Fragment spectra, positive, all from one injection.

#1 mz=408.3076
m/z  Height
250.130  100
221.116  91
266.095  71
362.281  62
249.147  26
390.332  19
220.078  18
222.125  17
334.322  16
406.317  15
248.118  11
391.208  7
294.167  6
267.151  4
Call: Composition C22H43NNaO4+; not identified further. Another ion of the same compound would help confirm this. Much of the strong signal is not assigned to this ion. tR 586 s.

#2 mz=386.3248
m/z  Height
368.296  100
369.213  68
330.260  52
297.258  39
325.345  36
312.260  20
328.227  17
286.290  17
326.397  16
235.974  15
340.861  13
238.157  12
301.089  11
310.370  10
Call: Best ion formula, uncertain: C22H44NO4+. tR 591 s.

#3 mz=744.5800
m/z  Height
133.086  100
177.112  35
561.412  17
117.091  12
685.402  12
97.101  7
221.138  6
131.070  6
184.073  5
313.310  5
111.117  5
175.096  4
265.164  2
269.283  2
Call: [M+NH4]+ of C38H78O12; a weak lead is CCCCCCCCCCCCCCCCOCCOCCOCCOCCOCCOCCOCCOCCOCCOCCOCCO or something close to it. (p = 0.62). tR 591 s.
Candidates for C38H78O12 [M+NH4]+, with the chance of each: CCCCCCCCCCCCCCCCOCCOCCOCCOCCOCCOCCOCCOCCOCCOCCOCCO (62%); other (38%)
Assigned peaks: 97.101 C7H13+; 111.117 C8H15+; 117.091 C6H13O2+; 131.070 C6H11O3+; 133.086 C6H13O3+; 175.096 C8H15O4+; 177.112 C8H17O4+; 221.138 C10H21O5+; 313.310 C20H41O2+

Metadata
Acquired on: LTQ Velos ETD
Preparation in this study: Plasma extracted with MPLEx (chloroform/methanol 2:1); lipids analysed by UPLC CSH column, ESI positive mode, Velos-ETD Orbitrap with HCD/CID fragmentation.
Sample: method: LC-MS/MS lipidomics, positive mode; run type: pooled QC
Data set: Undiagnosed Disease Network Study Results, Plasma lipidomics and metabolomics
